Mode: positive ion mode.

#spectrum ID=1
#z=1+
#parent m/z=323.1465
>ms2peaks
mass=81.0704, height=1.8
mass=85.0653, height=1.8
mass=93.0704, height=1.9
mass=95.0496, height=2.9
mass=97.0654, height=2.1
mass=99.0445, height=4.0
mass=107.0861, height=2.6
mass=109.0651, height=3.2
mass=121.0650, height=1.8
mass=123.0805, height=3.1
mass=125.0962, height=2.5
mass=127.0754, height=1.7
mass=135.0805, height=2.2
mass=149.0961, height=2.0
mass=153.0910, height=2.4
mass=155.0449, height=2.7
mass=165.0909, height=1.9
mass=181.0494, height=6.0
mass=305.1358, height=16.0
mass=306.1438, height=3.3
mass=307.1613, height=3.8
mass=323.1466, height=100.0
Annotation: Ion C15H24NaO6+, likely [M+Na]+ of C15H24O6; structure open. This scan alone may not settle the call. Confidence 0.80. Elutes at 2.4 min.
Fragment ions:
m/z 81.0704 C6H9+
m/z 85.0653 C5H9O+
m/z 93.0704 C7H9+
m/z 95.0496 C6H7O+
m/z 97.0654 C6H9O+
m/z 99.0445 C5H7O2+
m/z 107.0861 C8H11+
m/z 109.0651 C7H9O+
m/z 121.0650 C8H9O+
m/z 123.0805 C8H11O+
m/z 125.0962 C8H13O+
m/z 127.0754 C7H11O2+
m/z 135.0805 C9H11O+
m/z 149.0961 C10H13O+
m/z 153.0910 C9H13O2+
m/z 165.0909 C10H13O2+
m/z 181.0494 C9H9O4+
m/z 305.1358 C15H22NaO5+ loss of H2O
m/z 306.1438 C15H23NaO5+•
m/z 323.1466 C15H24NaO6+ (precursor)

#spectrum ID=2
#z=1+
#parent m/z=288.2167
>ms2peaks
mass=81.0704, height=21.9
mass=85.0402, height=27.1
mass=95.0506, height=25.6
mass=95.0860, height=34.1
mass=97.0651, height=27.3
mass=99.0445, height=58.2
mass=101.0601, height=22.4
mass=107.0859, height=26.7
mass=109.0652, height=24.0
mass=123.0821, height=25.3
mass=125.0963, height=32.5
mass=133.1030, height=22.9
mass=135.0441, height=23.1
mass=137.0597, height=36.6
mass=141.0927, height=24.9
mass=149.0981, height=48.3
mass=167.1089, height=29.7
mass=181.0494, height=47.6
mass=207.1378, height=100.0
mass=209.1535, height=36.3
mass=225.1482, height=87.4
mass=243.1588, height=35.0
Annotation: Ion C15H30NO4+, likely [M+NH4]+ of C15H26O4; structure open. Confidence 0.77. Elutes at 2.5 min.
Fragment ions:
m/z 81.0704 C6H9+
m/z 95.0860 C7H11+
m/z 97.0651 C6H9O+
m/z 99.0445 C5H7O2+
m/z 101.0601 C5H9O2+
m/z 107.0859 C8H11+
m/z 109.0652 C7H9O+
m/z 125.0963 C8H13O+
m/z 135.0441 C8H7O2+
m/z 137.0597 C8H9O2+
m/z 207.1378 C13H19O2+ loss of C2H11NO2
m/z 209.1535 C13H21O2+ loss of C2H9NO2
m/z 225.1482 C13H21O3+ loss of C2H9NO
m/z 243.1588 C13H23O4+ loss of C2H7N

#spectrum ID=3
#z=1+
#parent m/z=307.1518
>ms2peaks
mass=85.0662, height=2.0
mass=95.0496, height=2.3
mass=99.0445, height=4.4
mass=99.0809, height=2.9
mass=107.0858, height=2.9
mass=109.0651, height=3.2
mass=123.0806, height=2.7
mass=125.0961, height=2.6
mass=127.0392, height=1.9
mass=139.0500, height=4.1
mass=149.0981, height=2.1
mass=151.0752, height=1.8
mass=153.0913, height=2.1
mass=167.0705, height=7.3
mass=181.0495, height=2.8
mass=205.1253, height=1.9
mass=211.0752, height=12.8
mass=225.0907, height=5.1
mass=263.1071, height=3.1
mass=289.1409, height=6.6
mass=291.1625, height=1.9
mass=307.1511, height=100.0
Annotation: Ion C15H24NaO5+, likely [M+Na]+ of C15H24O5; structure open. This scan alone may not settle the call. Confidence 0.74. Elutes at 2.5 min.
Fragment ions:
m/z 95.0496 C6H7O+
m/z 99.0445 C5H7O2+
m/z 99.0809 C6H11O+
m/z 107.0858 C8H11+
m/z 109.0651 C7H9O+
m/z 123.0806 C8H11O+
m/z 125.0961 C8H13O+
m/z 127.0392 C6H7O3+
m/z 151.0752 C9H11O2+
m/z 153.0913 C9H13O2+
m/z 167.0705 C9H11O3+
m/z 181.0495 C9H9O4+
m/z 289.1409 C15H22NaO4+ loss of H2O
m/z 307.1511 C15H24NaO5+ (precursor)

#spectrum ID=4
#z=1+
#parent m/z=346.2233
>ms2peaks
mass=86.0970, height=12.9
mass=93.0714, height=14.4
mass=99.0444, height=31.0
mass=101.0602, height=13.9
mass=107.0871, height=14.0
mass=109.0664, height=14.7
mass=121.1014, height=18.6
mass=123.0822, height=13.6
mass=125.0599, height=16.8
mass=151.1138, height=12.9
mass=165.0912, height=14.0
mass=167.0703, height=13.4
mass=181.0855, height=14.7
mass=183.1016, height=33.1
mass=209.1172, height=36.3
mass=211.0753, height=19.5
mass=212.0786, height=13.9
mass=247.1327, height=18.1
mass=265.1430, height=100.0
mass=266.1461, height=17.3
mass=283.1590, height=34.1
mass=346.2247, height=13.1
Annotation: Fragments with one fitting formula: 125.0599 C7H9O2+, 121.1014 C9H13+, 101.0602 C5H9O2+, 99.0444 C5H7O2+, 86.0970 C5H12N+. Elutes at 2.5 min.

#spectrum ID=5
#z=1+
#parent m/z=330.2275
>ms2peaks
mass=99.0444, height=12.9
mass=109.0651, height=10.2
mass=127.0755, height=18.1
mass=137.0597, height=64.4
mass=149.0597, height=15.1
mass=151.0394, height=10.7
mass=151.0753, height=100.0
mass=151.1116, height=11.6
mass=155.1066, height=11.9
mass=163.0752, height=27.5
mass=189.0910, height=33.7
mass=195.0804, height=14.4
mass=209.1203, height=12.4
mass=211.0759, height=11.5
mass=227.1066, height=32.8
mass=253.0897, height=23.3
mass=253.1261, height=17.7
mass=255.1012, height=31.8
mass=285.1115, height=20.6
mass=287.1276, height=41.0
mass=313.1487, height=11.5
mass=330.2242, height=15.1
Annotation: Best ion formula, uncertain: C17H32NO5+. Confidence 0.67. Elutes at 2.5 min.
Fragment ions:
m/z 99.0444 C5H7O2+
m/z 109.0651 C7H9O+
m/z 127.0755 C7H11O2+
m/z 137.0597 C8H9O2+
m/z 149.0597 C9H9O2+
m/z 151.0394 C8H7O3+
m/z 151.0753 C9H11O2+
m/z 151.1116 C10H15O+
m/z 155.1066 C9H15O2+
m/z 163.0752 C10H11O2+
m/z 330.2242 C17H32NO5+ (precursor)

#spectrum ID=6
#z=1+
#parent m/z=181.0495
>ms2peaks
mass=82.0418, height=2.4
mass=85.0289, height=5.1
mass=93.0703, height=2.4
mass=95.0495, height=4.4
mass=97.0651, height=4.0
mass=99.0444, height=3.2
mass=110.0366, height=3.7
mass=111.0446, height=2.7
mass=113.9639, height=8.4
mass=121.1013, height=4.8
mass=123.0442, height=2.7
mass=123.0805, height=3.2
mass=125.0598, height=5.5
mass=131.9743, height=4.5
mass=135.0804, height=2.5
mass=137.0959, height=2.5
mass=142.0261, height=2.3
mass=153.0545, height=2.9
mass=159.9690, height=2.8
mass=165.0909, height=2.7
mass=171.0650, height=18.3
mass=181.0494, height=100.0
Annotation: [M+H-H2O]+ of C9H10O5; best candidate, uncertain: Syringic acid, COc1cc(C(=O)O)cc(OC)c1O. Elutes at 2.5 min.

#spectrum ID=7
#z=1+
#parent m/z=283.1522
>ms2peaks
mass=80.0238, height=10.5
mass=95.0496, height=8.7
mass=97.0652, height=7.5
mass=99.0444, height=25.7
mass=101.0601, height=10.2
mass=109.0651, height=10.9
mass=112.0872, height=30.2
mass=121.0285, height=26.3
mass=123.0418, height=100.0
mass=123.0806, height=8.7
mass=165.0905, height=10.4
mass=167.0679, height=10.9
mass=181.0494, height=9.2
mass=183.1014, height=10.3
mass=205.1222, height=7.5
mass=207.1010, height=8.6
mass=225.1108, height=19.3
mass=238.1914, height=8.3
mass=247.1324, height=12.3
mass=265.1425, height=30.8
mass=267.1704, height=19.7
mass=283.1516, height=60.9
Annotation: Precursor loses H2O to 265.1425, 2 H2O to 247.1324. Fragments with one fitting formula: 123.0806 C8H11O+, 112.0872 C5H10N3+, 101.0601 C5H9O2+, 99.0444 C5H7O2+, 97.0652 C6H9O+, 80.0238 C3H2N3+. Elutes at 2.5 min.

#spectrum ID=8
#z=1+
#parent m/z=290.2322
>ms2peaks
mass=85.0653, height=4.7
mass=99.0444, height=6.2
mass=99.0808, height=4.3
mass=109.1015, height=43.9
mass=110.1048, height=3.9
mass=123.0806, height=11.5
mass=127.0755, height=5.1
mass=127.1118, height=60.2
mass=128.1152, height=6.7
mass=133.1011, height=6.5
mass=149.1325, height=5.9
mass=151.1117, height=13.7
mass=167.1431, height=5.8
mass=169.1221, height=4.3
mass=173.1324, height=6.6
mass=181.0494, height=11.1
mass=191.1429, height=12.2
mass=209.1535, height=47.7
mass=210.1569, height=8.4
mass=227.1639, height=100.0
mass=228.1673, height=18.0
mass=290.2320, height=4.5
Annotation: Ion C15H32NO4+, likely [M+NH4]+ of C15H28O4; structure open. Confidence 0.86. Elutes at 2.6 min.
Fragment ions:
m/z 85.0653 C5H9O+
m/z 99.0444 C5H7O2+
m/z 99.0808 C6H11O+
m/z 109.1015 C8H13+
m/z 123.0806 C8H11O+
m/z 127.0755 C7H11O2+
m/z 127.1118 C8H15O+
m/z 133.1011 C10H13+
m/z 149.1325 C11H17+
m/z 151.1117 C10H15O+
m/z 173.1324 C13H17+
m/z 191.1429 C13H19O+ loss of C2H13NO3
m/z 209.1535 C13H21O2+ loss of C2H11NO2
m/z 227.1639 C13H23O3+ loss of C2H9NO
m/z 290.2320 C15H32NO4+ (precursor)

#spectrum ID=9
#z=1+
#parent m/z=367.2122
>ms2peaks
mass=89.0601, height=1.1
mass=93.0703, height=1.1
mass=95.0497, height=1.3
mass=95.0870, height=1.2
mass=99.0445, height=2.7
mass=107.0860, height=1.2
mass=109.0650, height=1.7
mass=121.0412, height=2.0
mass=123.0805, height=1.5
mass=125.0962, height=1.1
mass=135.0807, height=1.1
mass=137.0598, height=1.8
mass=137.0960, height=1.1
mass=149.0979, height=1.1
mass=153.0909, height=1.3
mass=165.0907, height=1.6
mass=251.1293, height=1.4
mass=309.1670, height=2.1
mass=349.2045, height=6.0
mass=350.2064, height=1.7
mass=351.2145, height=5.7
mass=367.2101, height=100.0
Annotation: Fragments with one fitting formula: 137.0960 C9H13O+, 135.0807 C9H11O+, 125.0962 C8H13O+, 123.0805 C8H11O+, 109.0650 C7H9O+, 107.0860 C8H11+, 99.0445 C5H7O2+, 95.0497 C6H7O+, 93.0703 C7H9+, 89.0601 C4H9O2+. Elutes at 2.6 min.

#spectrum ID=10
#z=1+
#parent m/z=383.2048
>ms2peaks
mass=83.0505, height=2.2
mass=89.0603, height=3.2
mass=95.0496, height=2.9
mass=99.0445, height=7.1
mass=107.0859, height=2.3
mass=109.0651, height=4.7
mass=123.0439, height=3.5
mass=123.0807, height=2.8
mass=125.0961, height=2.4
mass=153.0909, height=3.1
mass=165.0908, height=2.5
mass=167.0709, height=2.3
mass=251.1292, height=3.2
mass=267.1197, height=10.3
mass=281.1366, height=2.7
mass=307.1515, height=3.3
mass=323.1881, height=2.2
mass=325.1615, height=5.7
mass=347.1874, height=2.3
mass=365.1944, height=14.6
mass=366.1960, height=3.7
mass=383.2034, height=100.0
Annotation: Best ion formula, uncertain: C18H32NaO7+. This scan alone may not settle the call. Confidence 0.72. Elutes at 2.7 min.
Fragment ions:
m/z 89.0603 C4H9O2+
m/z 95.0496 C6H7O+
m/z 99.0445 C5H7O2+
m/z 107.0859 C8H11+
m/z 109.0651 C7H9O+
m/z 123.0439 C7H7O2+
m/z 123.0807 C8H11O+
m/z 125.0961 C8H13O+
m/z 153.0909 C9H13O2+
m/z 165.0908 C10H13O2+
m/z 167.0709 C9H11O3+
m/z 267.1197 C12H20NaO5+
m/z 281.1366 C13H22NaO5+
m/z 307.1515 C15H24NaO5+ loss of C3H8O2
m/z 325.1615 C15H26NaO6+ loss of C3H6O
m/z 365.1944 C18H30NaO6+ loss of H2O
m/z 383.2034 C18H32NaO7+ (precursor)

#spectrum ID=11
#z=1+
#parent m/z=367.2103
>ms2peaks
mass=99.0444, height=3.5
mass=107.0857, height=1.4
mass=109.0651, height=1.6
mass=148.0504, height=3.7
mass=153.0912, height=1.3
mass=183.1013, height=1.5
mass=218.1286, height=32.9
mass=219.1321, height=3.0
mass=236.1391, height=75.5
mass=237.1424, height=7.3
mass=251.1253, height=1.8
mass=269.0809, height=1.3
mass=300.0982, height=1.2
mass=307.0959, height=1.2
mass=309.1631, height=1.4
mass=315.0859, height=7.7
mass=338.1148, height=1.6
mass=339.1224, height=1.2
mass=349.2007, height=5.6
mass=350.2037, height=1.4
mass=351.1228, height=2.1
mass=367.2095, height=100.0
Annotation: Ion C18H32NaO6+, likely [M+Na]+ of C18H32O6; structure open. This scan alone may not settle the call. Confidence 0.82. Elutes at 2.7 min.
Candidates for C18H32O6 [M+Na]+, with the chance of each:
delta14-9-PhytoF, CCC(O)C=CC(O)C1CC(O)C(CCCCCCCC(=O)O)O1 (0.12)
delta10-13-PhytoF, CCC1OC(C(O)C=CC(O)CCCCCCCC(=O)O)CC1O (0.05)
delta14-10-PhytoF, CCC(O)C=CC1OC(C(O)CCCCCCCC(=O)O)CC1O (0.05)
FA 18:2+4O, CCC(O)C1CC(O)C(C=CC(O)CCCCCCCC(=O)O)O1 (0.05)
CCC(O)C1CC(O)C(CC=CCC(O)CCCCCC(=O)O)O1 (0.04)
not listed (0.69)
Fragment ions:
m/z 99.0444 C5H7O2+
m/z 367.2095 C18H32NaO6+ (precursor)

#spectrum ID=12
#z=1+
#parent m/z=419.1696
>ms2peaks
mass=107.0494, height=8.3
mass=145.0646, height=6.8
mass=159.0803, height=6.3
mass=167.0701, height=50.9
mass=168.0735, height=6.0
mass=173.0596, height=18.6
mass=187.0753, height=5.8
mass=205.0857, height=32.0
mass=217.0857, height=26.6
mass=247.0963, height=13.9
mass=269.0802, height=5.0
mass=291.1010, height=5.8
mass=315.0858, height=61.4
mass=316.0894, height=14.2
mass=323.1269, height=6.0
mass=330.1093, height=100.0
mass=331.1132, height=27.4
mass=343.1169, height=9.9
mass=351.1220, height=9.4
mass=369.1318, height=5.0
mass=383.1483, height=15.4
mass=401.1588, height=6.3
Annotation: Likely syringaresinol, COc1cc(C2OCC3C(c4cc(OC)c(O)c(OC)c4)OCC23)cc(OC)c1O or a close isomer (C22H26O8, [M+H]+). Confidence 0.80. Elutes at 2.7 min.
Candidates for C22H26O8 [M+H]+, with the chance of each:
syringaresinol, COc1cc(C2OCC3C(c4cc(OC)c(O)c(OC)c4)OCC23)cc(OC)c1O (0.41)
not listed (0.59)
Fragment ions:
m/z 107.0494 C7H7O+
m/z 145.0646 C10H9O+
m/z 159.0803 C11H11O+
m/z 167.0701 C9H11O3+
m/z 173.0596 C11H9O2+
m/z 187.0753 C12H11O2+
m/z 205.0857 C12H13O3+
m/z 217.0857 C13H13O3+
m/z 247.0963 C14H15O4+
m/z 269.0802 C16H13O4+
m/z 291.1010 C19H15O3+
m/z 315.0858 C17H15O6+
m/z 323.1269 C20H19O4+ loss of C2H8O4
m/z 330.1093 C18H18O6+•
m/z 343.1169 C19H19O6+ loss of C3H8O2
m/z 351.1220 C21H19O5+ loss of CH8O3
m/z 383.1483 C22H23O6+ loss of 2 H2O
m/z 401.1588 C22H25O7+ loss of H2O

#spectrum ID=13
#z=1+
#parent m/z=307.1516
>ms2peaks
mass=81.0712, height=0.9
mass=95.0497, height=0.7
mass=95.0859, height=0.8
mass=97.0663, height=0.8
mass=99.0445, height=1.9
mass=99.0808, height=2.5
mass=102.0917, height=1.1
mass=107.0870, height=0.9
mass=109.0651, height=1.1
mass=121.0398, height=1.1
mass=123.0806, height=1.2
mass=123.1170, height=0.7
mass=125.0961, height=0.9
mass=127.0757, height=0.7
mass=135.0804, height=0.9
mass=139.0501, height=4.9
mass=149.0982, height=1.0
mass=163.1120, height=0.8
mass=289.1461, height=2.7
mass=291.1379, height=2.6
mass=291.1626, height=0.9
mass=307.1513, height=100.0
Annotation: Best ion formula, uncertain: C15H24NaO5+. This scan alone may not settle the call. Elutes at 2.7 min.

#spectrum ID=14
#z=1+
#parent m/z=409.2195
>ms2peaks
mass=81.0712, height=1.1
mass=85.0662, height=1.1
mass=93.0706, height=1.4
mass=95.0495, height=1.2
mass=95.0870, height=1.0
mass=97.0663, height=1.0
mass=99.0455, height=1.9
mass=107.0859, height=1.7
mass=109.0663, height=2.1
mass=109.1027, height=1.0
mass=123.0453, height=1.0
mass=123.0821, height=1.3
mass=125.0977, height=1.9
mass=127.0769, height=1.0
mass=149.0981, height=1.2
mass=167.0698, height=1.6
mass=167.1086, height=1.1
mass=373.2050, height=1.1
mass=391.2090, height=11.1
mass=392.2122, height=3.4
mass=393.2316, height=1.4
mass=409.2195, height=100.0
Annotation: Ion C20H34NaO7+, likely [M+Na]+ of C20H34O7; structure open. This scan alone may not settle the call. Confidence 0.86. Elutes at 2.7 min.
Fragment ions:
m/z 93.0706 C7H9+
m/z 95.0495 C6H7O+
m/z 107.0859 C8H11+
m/z 167.0698 C9H11O3+
m/z 391.2090 C20H32NaO6+ loss of H2O
m/z 409.2195 C20H34NaO7+ (precursor)

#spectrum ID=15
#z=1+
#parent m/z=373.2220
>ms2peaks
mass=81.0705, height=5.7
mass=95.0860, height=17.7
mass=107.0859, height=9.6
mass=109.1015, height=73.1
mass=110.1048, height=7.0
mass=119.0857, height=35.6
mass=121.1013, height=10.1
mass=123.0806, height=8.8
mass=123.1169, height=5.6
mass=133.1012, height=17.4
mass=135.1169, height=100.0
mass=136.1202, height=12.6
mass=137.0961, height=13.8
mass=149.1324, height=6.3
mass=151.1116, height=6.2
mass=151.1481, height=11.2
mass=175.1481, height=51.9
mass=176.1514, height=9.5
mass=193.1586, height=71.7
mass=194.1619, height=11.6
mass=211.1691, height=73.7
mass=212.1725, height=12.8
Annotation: Ion C19H33O7+, likely [M+H]+ of C19H32O7; structure open. Class: Fatty Acyls. Confidence 0.98. Elutes at 2.8 min.
Candidates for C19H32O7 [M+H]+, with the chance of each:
CC1=CC(=O)CC(C)(C)C1CCC(C)OC1OC(CO)C(O)C(O)C1O (0.12)
not listed (0.88)
Fragment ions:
m/z 81.0705 C6H9+
m/z 95.0860 C7H11+
m/z 107.0859 C8H11+
m/z 109.1015 C8H13+
m/z 119.0857 C9H11+
m/z 121.1013 C9H13+
m/z 123.0806 C8H11O+
m/z 123.1169 C9H15+
m/z 133.1012 C10H13+
m/z 135.1169 C10H15+
m/z 137.0961 C9H13O+
m/z 149.1324 C11H17+
m/z 151.1116 C10H15O+
m/z 151.1481 C11H19+
m/z 175.1481 C13H19+
m/z 193.1586 C13H21O+
m/z 211.1691 C13H23O2+

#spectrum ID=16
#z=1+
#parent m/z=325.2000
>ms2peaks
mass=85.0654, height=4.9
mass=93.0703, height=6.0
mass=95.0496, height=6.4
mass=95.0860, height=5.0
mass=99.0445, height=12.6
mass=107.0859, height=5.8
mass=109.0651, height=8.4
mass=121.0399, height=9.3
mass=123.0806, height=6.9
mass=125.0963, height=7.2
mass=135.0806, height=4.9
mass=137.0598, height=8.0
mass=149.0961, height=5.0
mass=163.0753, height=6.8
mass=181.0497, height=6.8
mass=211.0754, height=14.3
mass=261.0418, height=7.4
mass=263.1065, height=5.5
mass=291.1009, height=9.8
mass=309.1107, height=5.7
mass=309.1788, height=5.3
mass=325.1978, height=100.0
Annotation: Fragments with one fitting formula: 149.0961 C10H13O+, 135.0806 C9H11O+, 125.0963 C8H13O+, 123.0806 C8H11O+, 109.0651 C7H9O+, 107.0859 C8H11+, 99.0445 C5H7O2+, 95.0860 C7H11+, 95.0496 C6H7O+, 93.0703 C7H9+, 85.0654 C5H9O+. Elutes at 2.8 min.

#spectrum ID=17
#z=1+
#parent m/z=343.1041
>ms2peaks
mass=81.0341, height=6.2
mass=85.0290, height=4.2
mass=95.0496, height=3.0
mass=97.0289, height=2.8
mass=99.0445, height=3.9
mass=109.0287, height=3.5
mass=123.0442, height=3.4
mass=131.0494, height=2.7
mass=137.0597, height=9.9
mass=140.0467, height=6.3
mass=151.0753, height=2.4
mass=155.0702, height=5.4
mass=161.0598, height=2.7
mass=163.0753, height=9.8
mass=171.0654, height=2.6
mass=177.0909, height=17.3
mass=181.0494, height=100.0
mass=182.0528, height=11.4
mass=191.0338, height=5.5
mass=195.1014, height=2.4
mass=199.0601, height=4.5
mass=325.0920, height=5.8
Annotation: Fragments with one fitting formula: 155.0702 C8H11O3+, 81.0341 C5H5O+. Formula candidates: C16H15N4O5+ 0.36. Elutes at 2.8 min.

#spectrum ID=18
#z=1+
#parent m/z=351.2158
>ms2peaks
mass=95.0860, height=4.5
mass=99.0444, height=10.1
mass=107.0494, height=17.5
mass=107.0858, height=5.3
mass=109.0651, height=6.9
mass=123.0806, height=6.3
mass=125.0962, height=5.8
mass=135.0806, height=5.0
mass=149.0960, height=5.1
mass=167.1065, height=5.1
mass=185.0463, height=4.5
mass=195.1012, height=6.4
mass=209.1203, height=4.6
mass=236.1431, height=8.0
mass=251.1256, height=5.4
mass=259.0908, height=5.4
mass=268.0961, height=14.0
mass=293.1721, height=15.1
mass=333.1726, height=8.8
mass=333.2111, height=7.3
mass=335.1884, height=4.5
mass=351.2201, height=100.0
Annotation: Fragments with one fitting formula: 149.0960 C10H13O+, 135.0806 C9H11O+, 125.0962 C8H13O+, 123.0806 C8H11O+, 109.0651 C7H9O+, 107.0858 C8H11+, 107.0494 C7H7O+, 99.0444 C5H7O2+, 95.0860 C7H11+. Elutes at 2.8 min.

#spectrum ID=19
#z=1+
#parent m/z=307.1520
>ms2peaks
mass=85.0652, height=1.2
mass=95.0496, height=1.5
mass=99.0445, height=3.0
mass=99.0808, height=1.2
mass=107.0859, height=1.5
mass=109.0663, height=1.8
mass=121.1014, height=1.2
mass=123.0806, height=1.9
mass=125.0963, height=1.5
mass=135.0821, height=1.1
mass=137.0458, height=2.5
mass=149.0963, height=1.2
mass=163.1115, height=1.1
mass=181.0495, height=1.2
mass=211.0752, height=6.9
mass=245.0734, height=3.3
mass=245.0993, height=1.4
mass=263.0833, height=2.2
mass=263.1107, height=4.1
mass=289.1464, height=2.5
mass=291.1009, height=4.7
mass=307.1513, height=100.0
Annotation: Best ion formula, uncertain: C15H24NaO5+. This scan alone may not settle the call. Elutes at 2.8 min.

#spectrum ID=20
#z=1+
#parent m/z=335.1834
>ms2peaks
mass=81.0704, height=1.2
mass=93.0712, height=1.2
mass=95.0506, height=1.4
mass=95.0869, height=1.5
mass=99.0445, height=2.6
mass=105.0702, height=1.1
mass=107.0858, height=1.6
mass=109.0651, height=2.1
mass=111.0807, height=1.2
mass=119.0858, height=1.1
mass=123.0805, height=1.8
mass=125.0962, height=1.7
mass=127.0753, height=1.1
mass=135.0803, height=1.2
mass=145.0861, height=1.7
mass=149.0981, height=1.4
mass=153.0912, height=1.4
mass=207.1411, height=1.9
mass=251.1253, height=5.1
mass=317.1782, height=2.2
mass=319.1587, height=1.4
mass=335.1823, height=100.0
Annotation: Best ion formula, uncertain: C17H28NaO5+. Another ion of the same compound would help confirm this. Elutes at 2.8 min.

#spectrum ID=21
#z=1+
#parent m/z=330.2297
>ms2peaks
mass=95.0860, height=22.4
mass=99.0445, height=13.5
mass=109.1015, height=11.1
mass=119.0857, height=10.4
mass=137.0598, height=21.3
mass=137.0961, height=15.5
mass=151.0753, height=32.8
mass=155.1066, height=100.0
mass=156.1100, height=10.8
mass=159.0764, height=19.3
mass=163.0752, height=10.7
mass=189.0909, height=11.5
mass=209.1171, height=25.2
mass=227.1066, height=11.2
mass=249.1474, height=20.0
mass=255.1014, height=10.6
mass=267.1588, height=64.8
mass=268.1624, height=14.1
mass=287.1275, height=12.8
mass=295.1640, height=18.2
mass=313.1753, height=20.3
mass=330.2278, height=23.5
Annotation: Fragments with one fitting formula: 137.0961 C9H13O+, 119.0857 C9H11+, 109.1015 C8H13+, 99.0445 C5H7O2+, 95.0860 C7H11+. Elutes at 2.8 min.

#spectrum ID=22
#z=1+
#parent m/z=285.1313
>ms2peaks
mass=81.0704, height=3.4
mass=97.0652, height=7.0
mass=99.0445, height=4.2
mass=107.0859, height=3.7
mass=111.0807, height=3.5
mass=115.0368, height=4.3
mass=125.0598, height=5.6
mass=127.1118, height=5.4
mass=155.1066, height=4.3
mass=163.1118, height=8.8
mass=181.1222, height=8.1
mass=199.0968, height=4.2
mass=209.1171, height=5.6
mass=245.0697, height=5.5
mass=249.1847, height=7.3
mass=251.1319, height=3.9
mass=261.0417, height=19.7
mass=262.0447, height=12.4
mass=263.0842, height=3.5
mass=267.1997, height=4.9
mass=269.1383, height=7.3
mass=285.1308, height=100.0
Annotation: Best ion formula, uncertain: C12H22NaO6+. Another ion of the same compound would help confirm this. Confidence 0.71. Elutes at 2.8 min.
Fragment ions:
m/z 81.0704 C6H9+
m/z 97.0652 C6H9O+
m/z 99.0445 C5H7O2+
m/z 107.0859 C8H11+
m/z 111.0807 C7H11O+
m/z 115.0368 C3H8NaO3+
m/z 125.0598 C7H9O2+
m/z 127.1118 C8H15O+
m/z 155.1066 C9H15O2+
m/z 163.1118 C11H15O+
m/z 181.1222 C11H17O2+
m/z 199.0968 C10H15O4+ loss of C2H7NaO2
m/z 209.1171 C12H17O3+ loss of H5NaO3
m/z 285.1308 C12H22NaO6+ (precursor)

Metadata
Species: Homo sapiens
Acquired on: Q Exactive
Preparation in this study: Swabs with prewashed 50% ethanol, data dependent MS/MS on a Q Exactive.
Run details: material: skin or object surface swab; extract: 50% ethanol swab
Study: MS Group 4 Person 4.1 through 4.4
